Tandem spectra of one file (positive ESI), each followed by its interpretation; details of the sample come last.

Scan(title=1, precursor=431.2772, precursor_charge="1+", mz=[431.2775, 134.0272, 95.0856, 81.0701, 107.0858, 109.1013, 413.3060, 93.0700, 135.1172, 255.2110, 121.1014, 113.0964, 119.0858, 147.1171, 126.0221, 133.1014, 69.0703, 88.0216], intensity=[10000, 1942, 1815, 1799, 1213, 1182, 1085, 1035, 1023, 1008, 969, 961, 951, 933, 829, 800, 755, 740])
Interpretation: Likely formula C24H40O5 ([M+Na]+, ion C24H40NaO5+). Elutes at 3.9 min.
Peaks:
- 69.0703 = C5H9+
- 81.0701 = C6H9+
- 93.0700 = C7H9+
- 95.0856 = C7H11+
- 107.0858 = C8H11+
- 109.1013 = C8H13+
- 113.0964 = C7H13O+
- 119.0858 = C9H11+
- 147.1171 = C11H15+
- 255.2110 = C19H27+ (C5H13NaO5 lost)
- 431.2775 = C24H40NaO5+ (precursor)

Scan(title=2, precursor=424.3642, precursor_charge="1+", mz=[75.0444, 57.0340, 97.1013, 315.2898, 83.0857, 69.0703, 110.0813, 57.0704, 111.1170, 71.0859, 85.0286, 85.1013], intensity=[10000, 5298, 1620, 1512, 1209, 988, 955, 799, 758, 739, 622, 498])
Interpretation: Likely formula C22H46O6 ([M+NH4]+, ion C22H50NO6+). Elutes at 5.6 min.
Ranked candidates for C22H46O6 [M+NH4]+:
- 3-[16-(2,3-dihydroxypropoxy)hexadecoxy]propane-1,2-diol, OCC(O)COCCCCCCCCCCCCCCCCOCC(O)CO: 0.26
- not listed: 0.74
Peaks:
- 57.0340 = C3H5O+
- 57.0704 = C4H9+
- 69.0703 = C5H9+
- 71.0859 = C5H11+
- 75.0444 = C3H7O2+
- 83.0857 = C6H11+
- 85.0286 = C4H5O2+
- 85.1013 = C6H13+
- 97.1013 = C7H13+
- 111.1170 = C8H15+
- 315.2898 = C19H39O3+ (C3H11NO3 lost)

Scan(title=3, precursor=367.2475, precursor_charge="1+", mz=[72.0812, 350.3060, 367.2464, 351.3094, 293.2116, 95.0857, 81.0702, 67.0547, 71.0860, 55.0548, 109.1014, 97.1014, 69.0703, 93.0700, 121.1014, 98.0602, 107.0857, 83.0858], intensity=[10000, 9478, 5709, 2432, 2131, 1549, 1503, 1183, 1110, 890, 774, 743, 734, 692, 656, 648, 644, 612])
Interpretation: Ion formula C21H35O5+; adduct and structure open. This scan alone may not settle the call. Elutes at 4.5 min.

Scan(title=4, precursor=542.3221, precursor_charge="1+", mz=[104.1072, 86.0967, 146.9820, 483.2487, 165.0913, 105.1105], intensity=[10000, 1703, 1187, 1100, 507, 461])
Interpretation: Likely formula C26H50NO7P ([M+Na]+, ion C26H50NNaO7P+). Class: Glycerophospholipids. Elutes at 5.0 min.
Peaks:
- 86.0967 = C5H12N+
- 104.1072 = C5H14NO+
- 146.9820 = C2H5NaO4P+
- 165.0913 = C10H13O2+
- 483.2487 = C23H41NaO7P+ (C3H9N lost)

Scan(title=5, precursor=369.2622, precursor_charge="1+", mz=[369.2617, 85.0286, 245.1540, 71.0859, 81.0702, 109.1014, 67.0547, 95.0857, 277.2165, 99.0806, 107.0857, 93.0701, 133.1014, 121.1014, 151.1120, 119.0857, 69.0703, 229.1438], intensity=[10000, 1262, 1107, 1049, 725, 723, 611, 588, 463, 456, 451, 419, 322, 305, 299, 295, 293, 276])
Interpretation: Best ion formula, uncertain: C19H38NaO5+. This scan alone may not settle the call. Elutes at 4.4 min.
Peaks:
- 67.0547 = C5H7+
- 69.0703 = C5H9+
- 71.0859 = C5H11+
- 81.0702 = C6H9+
- 85.0286 = C4H5O2+
- 93.0701 = C7H9+
- 95.0857 = C7H11+
- 99.0806 = C6H11O+
- 107.0857 = C8H11+
- 109.1014 = C8H13+
- 119.0857 = C9H11+
- 151.1120 = C10H15O+
- 229.1438 = C12H21O4+ (C7H17NaO lost)
- 277.2165 = C18H29O2+ (CH9NaO3 lost)
- 369.2617 = C19H38NaO5+ (precursor)

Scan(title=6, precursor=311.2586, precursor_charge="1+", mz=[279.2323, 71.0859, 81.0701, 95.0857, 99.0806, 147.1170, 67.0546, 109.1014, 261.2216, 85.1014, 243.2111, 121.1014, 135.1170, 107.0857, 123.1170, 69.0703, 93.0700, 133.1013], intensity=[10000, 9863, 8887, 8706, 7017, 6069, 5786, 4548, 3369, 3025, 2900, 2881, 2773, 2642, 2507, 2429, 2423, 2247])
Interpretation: Tentatively the lipid FA 18:2;O methyl ester (C19H34O3, [M+H]+). Elutes at 5.4 min.
Peaks:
- 67.0546 = C5H7+
- 69.0703 = C5H9+
- 71.0859 = C5H11+
- 81.0701 = C6H9+
- 85.1014 = C6H13+
- 93.0700 = C7H9+
- 95.0857 = C7H11+
- 99.0806 = C6H11O+
- 107.0857 = C8H11+
- 109.1014 = C8H13+
- 123.1170 = C9H15+ (C10H20O3 lost)
- 147.1170 = C11H15+ (C8H20O3 lost)
- 243.2111 = C18H27+ (CH8O3 lost)
- 261.2216 = C18H29O+ (CH6O2 lost)
- 279.2323 = C18H31O2+ (CH4O lost)

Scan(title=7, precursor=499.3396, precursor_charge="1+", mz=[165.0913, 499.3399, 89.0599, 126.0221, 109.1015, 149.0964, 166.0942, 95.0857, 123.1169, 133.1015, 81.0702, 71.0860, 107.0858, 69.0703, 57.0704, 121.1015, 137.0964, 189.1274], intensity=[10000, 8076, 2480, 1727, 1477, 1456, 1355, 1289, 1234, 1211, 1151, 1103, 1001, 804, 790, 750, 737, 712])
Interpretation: Likely formula C29H48O5 ([M+Na]+, ion C29H48NaO5+). Elutes at 4.6 min.
Ranked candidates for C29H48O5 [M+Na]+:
- CC1=C(C)C(=O)C(CCC(C)(O)CCCC(C)CCCC(C)CCCC(C)C(=O)O)=C(C)C1=O: 0.17
- Cc1c(C)c2c(c(C)c1O)CCC(C)(CCCC(C)CCCC(C)(O)CCCC(C)C(=O)O)O2 (in silico): 0.09
- not listed: 0.74
Peaks:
- 57.0704 = C4H9+
- 69.0703 = C5H9+
- 71.0860 = C5H11+
- 81.0702 = C6H9+
- 95.0857 = C7H11+
- 107.0858 = C8H11+
- 109.1015 = C8H13+
- 123.1169 = C9H15+
- 137.0964 = C9H13O+
- 149.0964 = C10H13O+
- 165.0913 = C10H13O2+
- 189.1274 = C13H17O+
- 499.3399 = C29H48NaO5+ (precursor)

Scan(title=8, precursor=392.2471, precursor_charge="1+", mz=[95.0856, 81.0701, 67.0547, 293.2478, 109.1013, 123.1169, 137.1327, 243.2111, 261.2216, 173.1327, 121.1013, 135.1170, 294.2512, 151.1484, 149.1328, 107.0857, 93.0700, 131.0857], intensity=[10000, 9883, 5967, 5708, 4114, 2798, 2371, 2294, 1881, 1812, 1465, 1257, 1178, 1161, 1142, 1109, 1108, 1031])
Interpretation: Likely formula C19H34O5S ([M+NH4]+, ion C19H38NO5S+). Elutes at 4.6 min.
Peaks:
- 67.0547 = C5H7+
- 81.0701 = C6H9+
- 93.0700 = C7H9+
- 95.0856 = C7H11+
- 107.0857 = C8H11+
- 109.1013 = C8H13+
- 123.1169 = C9H15+
- 131.0857 = C10H11+
- 137.1327 = C10H17+
- 149.1328 = C11H17+
- 151.1484 = C11H19+
- 173.1327 = C13H17+
- 243.2111 = C18H27+ (CH11NO5S lost)
- 261.2216 = C18H29O+ (CH9NO4S lost)
- 293.2478 = C19H33O2+ (H5NO3S lost)

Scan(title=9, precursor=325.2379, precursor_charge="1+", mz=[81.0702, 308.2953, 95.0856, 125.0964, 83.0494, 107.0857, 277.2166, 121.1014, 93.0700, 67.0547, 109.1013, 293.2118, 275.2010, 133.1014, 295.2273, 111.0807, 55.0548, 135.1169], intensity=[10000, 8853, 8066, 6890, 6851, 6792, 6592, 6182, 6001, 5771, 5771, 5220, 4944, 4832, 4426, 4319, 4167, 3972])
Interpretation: Likely formula C19H32O4 ([M+H]+, ion C19H33O4+). Elutes at 4.9 min.
Peaks:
- 55.0548 = C4H7+
- 67.0547 = C5H7+
- 81.0702 = C6H9+
- 83.0494 = C5H7O+
- 93.0700 = C7H9+
- 95.0856 = C7H11+
- 107.0857 = C8H11+
- 109.1013 = C8H13+
- 111.0807 = C7H11O+
- 125.0964 = C8H13O+
- 275.2010 = C18H27O2+ (CH6O2 lost)
- 277.2166 = C18H29O2+ (CH4O2 lost)
- 293.2118 = C18H29O3+ (CH4O lost)
- 295.2273 = C18H31O3+ (CH2O lost)

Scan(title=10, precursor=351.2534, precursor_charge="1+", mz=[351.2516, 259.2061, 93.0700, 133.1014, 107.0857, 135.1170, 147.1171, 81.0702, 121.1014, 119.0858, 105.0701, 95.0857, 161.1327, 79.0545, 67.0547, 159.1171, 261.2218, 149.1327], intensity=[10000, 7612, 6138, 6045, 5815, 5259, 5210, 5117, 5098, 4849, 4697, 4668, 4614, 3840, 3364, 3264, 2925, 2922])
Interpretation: Likely formula C21H34O4 ([M+H]+, ion C21H35O4+). Elutes at 4.6 min.
Peaks:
- 67.0547 = C5H7+
- 79.0545 = C6H7+
- 81.0702 = C6H9+
- 93.0700 = C7H9+
- 95.0857 = C7H11+
- 105.0701 = C8H9+
- 107.0857 = C8H11+
- 119.0858 = C9H11+
- 147.1171 = C11H15+
- 149.1327 = C11H17+
- 159.1171 = C12H15+ (C9H20O4 lost)
- 161.1327 = C12H17+ (C9H18O4 lost)
- 259.2061 = C18H27O+ (C3H8O3 lost)
- 261.2218 = C18H29O+ (C3H6O3 lost)
- 351.2516 = C21H35O4+ (precursor)

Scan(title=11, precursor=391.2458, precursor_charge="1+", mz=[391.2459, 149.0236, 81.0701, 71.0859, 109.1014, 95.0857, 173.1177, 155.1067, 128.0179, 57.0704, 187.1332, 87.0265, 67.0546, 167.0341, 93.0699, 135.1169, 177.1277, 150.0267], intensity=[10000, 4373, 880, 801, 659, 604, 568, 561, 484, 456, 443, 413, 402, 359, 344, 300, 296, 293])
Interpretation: Likely formula C21H36O5 ([M+Na]+, ion C21H36NaO5+). This scan alone may not settle the call. Elutes at 5.1 min.
Peaks:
- 57.0704 = C4H9+
- 67.0546 = C5H7+
- 71.0859 = C5H11+
- 81.0701 = C6H9+
- 93.0699 = C7H9+
- 95.0857 = C7H11+
- 109.1014 = C8H13+
- 149.0236 = C8H5O3+
- 155.1067 = C9H15O2+
- 167.0341 = C8H7O4+
- 173.1177 = C9H17O3+
- 177.1277 = C12H17O+
- 187.1332 = C10H19O3+
- 391.2459 = C21H36NaO5+ (precursor)

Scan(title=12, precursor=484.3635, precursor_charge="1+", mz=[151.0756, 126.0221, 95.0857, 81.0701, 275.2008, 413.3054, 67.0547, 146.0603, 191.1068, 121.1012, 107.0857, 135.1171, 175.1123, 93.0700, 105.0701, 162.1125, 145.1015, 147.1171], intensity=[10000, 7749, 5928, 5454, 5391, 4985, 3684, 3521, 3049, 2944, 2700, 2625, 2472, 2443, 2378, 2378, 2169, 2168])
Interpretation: Ion formula C27H50NO6+; adduct and structure open. Class: Steroids and steroid derivatives. This scan alone may not settle the call. Elutes at 4.4 min.
Peaks:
- 67.0547 = C5H7+
- 81.0701 = C6H9+
- 93.0700 = C7H9+
- 95.0857 = C7H11+
- 105.0701 = C8H9+
- 107.0857 = C8H11+
- 145.1015 = C11H13+
- 147.1171 = C11H15+
- 151.0756 = C9H11O2+
- 162.1125 = C7H16NO3+
- 175.1123 = C12H15O+
- 191.1068 = C12H15O2+
- 413.3054 = C27H41O3+ (H9NO3 lost)

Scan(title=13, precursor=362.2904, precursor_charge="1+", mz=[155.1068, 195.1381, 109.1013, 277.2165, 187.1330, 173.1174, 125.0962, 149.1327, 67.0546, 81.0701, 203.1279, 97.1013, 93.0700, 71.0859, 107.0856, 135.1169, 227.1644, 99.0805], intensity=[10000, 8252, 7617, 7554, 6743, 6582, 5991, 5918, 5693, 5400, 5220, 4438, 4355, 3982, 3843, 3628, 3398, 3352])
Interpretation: Likely formula C19H36O5 ([M+NH4]+, ion C19H40NO5+). Class: Fatty Acyls. Elutes at 4.3 min.
Peaks:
- 67.0546 = C5H7+
- 71.0859 = C5H11+
- 81.0701 = C6H9+
- 93.0700 = C7H9+
- 97.1013 = C7H13+
- 99.0805 = C6H11O+
- 107.0856 = C8H11+
- 109.1013 = C8H13+
- 125.0962 = C8H13O+
- 149.1327 = C11H17+
- 155.1068 = C9H15O2+
- 173.1174 = C9H17O3+ (C10H23NO2 lost)
- 187.1330 = C10H19O3+ (C9H21NO2 lost)
- 195.1381 = C12H19O2+ (C7H21NO3 lost)
- 203.1279 = C10H19O4+ (C9H21NO lost)
- 277.2165 = C18H29O2+ (CH11NO3 lost)

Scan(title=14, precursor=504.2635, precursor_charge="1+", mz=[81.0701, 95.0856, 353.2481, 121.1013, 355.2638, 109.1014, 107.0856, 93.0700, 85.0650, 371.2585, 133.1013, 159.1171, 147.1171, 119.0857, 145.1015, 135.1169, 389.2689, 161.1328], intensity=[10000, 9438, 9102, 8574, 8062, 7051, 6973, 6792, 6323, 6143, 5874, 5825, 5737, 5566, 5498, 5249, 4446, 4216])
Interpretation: Fragments with one fitting formula: 161.1328 C12H17+, 159.1171 C12H15+, 147.1171 C11H15+, 145.1015 C11H13+, 119.0857 C9H11+, 109.1014 C8H13+, 107.0856 C8H11+, 95.0856 C7H11+, 93.0700 C7H9+, 85.0650 C5H9O+, 81.0701 C6H9+. Elutes at 3.7 min.

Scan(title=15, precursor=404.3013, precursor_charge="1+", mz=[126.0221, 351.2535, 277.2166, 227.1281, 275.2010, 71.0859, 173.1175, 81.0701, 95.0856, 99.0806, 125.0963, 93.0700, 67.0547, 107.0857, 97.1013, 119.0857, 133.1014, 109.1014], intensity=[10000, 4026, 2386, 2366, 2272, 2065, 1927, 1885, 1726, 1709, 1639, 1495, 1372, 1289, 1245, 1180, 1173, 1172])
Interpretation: Likely formula C21H38O6 ([M+NH4]+, ion C21H42NO6+). Elutes at 4.2 min.
Peaks:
- 67.0547 = C5H7+
- 71.0859 = C5H11+
- 81.0701 = C6H9+
- 93.0700 = C7H9+
- 95.0856 = C7H11+
- 97.1013 = C7H13+
- 99.0806 = C6H11O+
- 107.0857 = C8H11+
- 109.1014 = C8H13+
- 119.0857 = C9H11+
- 125.0963 = C8H13O+
- 173.1175 = C9H17O3+
- 275.2010 = C18H27O2+ (C3H15NO4 lost)
- 277.2166 = C18H29O2+ (C3H13NO4 lost)
- 351.2535 = C21H35O4+ (2 H2O + NH3 lost)

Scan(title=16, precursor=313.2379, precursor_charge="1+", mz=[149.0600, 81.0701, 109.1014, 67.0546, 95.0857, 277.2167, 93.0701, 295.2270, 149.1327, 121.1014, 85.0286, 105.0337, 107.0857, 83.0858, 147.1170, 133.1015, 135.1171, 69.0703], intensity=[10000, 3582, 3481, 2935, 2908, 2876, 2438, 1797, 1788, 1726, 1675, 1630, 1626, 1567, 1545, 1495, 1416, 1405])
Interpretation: Likely formula C18H32O4 ([M+H]+, ion C18H33O4+). Elutes at 3.7 min.
Peaks:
- 67.0546 = C5H7+
- 69.0703 = C5H9+
- 81.0701 = C6H9+
- 83.0858 = C6H11+
- 85.0286 = C4H5O2+
- 93.0701 = C7H9+
- 95.0857 = C7H11+
- 105.0337 = C7H5O+
- 107.0857 = C8H11+
- 109.1014 = C8H13+
- 147.1170 = C11H15+ (C7H18O4 lost)
- 149.0600 = C9H9O2+ (C9H24O2 lost)
- 149.1327 = C11H17+ (C7H16O4 lost)
- 277.2167 = C18H29O2+ (2 H2O lost)
- 295.2270 = C18H31O3+ (H2O lost)

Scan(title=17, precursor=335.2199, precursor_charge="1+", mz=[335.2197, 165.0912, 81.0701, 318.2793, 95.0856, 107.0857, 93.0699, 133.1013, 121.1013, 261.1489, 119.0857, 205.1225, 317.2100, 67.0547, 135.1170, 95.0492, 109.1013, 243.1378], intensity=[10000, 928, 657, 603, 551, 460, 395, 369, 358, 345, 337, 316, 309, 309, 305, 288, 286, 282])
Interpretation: Best ion formula, uncertain: C18H32NaO4+. This scan alone may not settle the call. Elutes at 4.6 min.
Peaks:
- 67.0547 = C5H7+
- 81.0701 = C6H9+
- 93.0699 = C7H9+
- 95.0492 = C6H7O+
- 95.0856 = C7H11+
- 107.0857 = C8H11+
- 109.1013 = C8H13+
- 119.0857 = C9H11+
- 165.0912 = C10H13O2+ (C8H19NaO2 lost)
- 317.2100 = C18H30NaO3+ (H2O lost)
- 335.2197 = C18H32NaO4+ (precursor)

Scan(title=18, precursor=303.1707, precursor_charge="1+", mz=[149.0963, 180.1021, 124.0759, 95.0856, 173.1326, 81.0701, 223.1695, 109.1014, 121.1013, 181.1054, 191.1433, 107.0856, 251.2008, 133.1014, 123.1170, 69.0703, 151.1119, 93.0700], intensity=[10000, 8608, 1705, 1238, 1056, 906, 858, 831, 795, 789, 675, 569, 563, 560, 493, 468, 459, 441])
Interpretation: Best ion formula, uncertain: C17H23N2O3+. Elutes at 4.0 min.
Peaks:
- 69.0703 = C5H9+
- 81.0701 = C6H9+
- 93.0700 = C7H9+
- 95.0856 = C7H11+
- 107.0856 = C8H11+ (C9H12N2O3 lost)
- 109.1014 = C8H13+ (C9H10N2O3 lost)
- 123.1170 = C9H15+ (C8H8N2O3 lost)
- 124.0759 = C7H10NO+ (C10H13NO2 lost)
- 149.0963 = C10H13O+ (C7H10N2O2 lost)
- 151.1119 = C10H15O+ (C7H8N2O2 lost)
- 173.1326 = C13H17+ (C4H6N2O3 lost)
- 180.1021 = C10H14NO2+ (C7H9NO lost)
- 191.1433 = C13H19O+ (C4H4N2O2 lost)

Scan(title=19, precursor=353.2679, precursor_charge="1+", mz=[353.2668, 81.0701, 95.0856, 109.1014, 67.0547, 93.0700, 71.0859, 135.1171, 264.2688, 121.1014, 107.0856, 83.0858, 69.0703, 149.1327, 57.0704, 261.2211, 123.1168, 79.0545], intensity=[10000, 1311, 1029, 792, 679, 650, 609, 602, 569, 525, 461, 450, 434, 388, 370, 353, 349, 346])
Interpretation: Fragments with one fitting formula: 149.1327 C11H17+, 123.1168 C9H15+, 109.1014 C8H13+, 107.0856 C8H11+, 95.0856 C7H11+, 93.0700 C7H9+, 83.0858 C6H11+, 81.0701 C6H9+, 79.0545 C6H7+, 71.0859 C5H11+, 69.0703 C5H9+, 67.0547 C5H7+, 57.0704 C4H9+. Elutes at 5.6 min.

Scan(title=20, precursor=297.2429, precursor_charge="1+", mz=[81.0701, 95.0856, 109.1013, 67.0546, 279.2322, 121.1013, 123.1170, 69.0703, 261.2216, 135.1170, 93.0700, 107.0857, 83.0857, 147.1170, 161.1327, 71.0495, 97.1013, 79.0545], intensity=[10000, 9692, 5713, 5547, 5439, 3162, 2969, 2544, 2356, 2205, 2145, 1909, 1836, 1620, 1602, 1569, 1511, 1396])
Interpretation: Tentatively the lipid FA 18:1;O2 (C18H34O4, [M+H-H2O]+). Elutes at 4.4 min.
Peaks:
- 67.0546 = C5H7+
- 69.0703 = C5H9+
- 71.0495 = C4H7O+
- 79.0545 = C6H7+
- 81.0701 = C6H9+
- 83.0857 = C6H11+
- 93.0700 = C7H9+
- 95.0856 = C7H11+
- 97.1013 = C7H13+
- 107.0857 = C8H11+ (C10H22O3 lost)
- 109.1013 = C8H13+ (C10H20O3 lost)
- 123.1170 = C9H15+ (C9H18O3 lost)
- 147.1170 = C11H15+ (C7H18O3 lost)
- 161.1327 = C12H17+ (C6H16O3 lost)
- 261.2216 = C18H29O+ (2 H2O lost)
- 279.2322 = C18H31O2+ (H2O lost)

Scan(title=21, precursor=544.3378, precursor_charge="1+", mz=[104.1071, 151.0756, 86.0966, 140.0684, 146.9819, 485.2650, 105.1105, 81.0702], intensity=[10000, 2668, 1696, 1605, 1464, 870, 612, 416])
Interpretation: Likely the lipid LPC 18:1 (C26H52NO7P, [M+Na]+). Another ion of the same compound would help confirm this. Elutes at 5.3 min.
Peaks:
- 81.0702 = C6H9+
- 86.0966 = C5H12N+
- 104.1071 = C5H14NO+
- 140.0684 = C5H11NNaO2+
- 146.9819 = C2H5NaO4P+
- 151.0756 = C9H11O2+
- 485.2650 = C23H43NaO7P+ (C3H9N lost)

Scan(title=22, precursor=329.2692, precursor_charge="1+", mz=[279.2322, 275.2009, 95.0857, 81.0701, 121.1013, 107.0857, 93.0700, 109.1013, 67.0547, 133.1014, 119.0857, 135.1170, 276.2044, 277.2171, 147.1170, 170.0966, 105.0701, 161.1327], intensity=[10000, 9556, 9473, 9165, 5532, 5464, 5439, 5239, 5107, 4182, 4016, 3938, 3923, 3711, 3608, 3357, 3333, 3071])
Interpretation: Likely formula C19H36O4 ([M+H]+, ion C19H37O4+). Elutes at 4.2 min.
Peaks:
- 67.0547 = C5H7+
- 81.0701 = C6H9+
- 93.0700 = C7H9+
- 95.0857 = C7H11+
- 105.0701 = C8H9+
- 107.0857 = C8H11+
- 109.1013 = C8H13+
- 119.0857 = C9H11+
- 147.1170 = C11H15+ (C8H22O4 lost)
- 161.1327 = C12H17+ (C7H20O4 lost)
- 277.2171 = C18H29O2+ (CH8O2 lost)
- 279.2322 = C18H31O2+ (CH6O2 lost)

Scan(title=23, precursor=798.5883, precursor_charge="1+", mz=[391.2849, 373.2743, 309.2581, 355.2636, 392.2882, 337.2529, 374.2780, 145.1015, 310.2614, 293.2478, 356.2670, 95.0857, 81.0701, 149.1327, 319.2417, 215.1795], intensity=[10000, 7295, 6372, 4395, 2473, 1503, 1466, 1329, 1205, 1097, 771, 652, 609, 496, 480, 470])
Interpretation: [2M+NH4]+ of C24H38O4; probably 12-Ketolithocholic acid, CC(CCC(=O)O)C1CCC2C3CCC4CC(O)CCC4(C)C3CC(=O)C12C or a near isomer. Class: Steroids and steroid derivatives. Another ion of the same compound would help confirm this. Elutes at 4.5 min.
Peaks:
- 81.0701 = C6H9+
- 95.0857 = C7H11+
- 145.1015 = C11H13+
- 149.1327 = C11H17+
- 215.1795 = C16H23+
- 293.2478 = C19H33O2+
- 309.2581 = C23H33+
- 319.2417 = C24H31+
- 337.2529 = C24H33O+
- 355.2636 = C24H35O2+
- 373.2743 = C24H37O3+
- 391.2849 = C24H39O4+

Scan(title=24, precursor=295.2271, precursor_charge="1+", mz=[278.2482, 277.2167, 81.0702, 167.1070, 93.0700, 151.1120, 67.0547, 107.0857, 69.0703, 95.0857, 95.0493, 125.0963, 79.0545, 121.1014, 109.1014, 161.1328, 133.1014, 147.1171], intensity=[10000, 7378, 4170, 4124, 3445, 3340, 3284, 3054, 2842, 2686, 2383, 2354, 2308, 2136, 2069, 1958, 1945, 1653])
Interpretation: Likely formula C18H30O3 ([M+H]+, ion C18H31O3+). Elutes at 5.5 min.
Peaks:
- 67.0547 = C5H7+
- 69.0703 = C5H9+
- 79.0545 = C6H7+
- 81.0702 = C6H9+
- 93.0700 = C7H9+
- 95.0493 = C6H7O+
- 95.0857 = C7H11+
- 107.0857 = C8H11+ (C10H20O3 lost)
- 109.1014 = C8H13+ (C10H18O3 lost)
- 125.0963 = C8H13O+ (C10H18O2 lost)
- 147.1171 = C11H15+ (C7H16O3 lost)
- 151.1120 = C10H15O+ (C8H16O2 lost)
- 161.1328 = C12H17+ (C6H14O3 lost)
- 167.1070 = C10H15O2+ (C8H16O lost)
- 277.2167 = C18H29O2+ (H2O lost)

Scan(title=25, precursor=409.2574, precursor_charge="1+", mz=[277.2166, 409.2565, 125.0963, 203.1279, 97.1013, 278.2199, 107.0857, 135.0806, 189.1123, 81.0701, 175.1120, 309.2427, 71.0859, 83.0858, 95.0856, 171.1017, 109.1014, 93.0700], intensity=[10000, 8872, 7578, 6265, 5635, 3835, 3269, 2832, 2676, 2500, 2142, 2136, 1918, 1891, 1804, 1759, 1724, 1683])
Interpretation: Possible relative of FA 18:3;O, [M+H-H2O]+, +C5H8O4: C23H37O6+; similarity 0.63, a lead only. Fragments with one fitting formula: 171.1017 C9H15O3+, 135.0806 C9H11O+, 125.0963 C8H13O+, 109.1014 C8H13+, 107.0857 C8H11+, 97.1013 C7H13+, 95.0856 C7H11+, 93.0700 C7H9+, 83.0858 C6H11+, 81.0701 C6H9+, 71.0859 C5H11+. Elutes at 4.2 min.

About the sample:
Species: Mus musculus
MS platform: Q Exactive
Preparation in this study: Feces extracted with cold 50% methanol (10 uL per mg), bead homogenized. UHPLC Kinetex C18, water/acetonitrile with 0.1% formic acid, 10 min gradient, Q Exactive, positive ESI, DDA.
Material: feces
Method: C18 positive mode DDA Q Exactive
Data set: Maternal Infant Mouse Antibiotics
Keywords: antibiotics, milk
